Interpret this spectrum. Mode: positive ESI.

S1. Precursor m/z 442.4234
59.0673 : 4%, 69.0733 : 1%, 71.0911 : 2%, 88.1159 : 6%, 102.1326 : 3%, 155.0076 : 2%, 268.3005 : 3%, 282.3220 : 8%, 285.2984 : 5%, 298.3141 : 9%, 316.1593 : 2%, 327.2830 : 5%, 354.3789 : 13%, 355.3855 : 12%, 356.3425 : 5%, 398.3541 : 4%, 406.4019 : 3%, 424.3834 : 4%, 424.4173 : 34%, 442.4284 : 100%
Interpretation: Ion C27H56NO3+, likely [M+H]+ of C27H55NO3; structure open. Retention 4.9 min.

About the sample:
Source: Mus musculus
Material: dorsal root ganglia
Time: 16 weeks of age
Strain: C57BL/6
Treatment: high-fat diet
Title: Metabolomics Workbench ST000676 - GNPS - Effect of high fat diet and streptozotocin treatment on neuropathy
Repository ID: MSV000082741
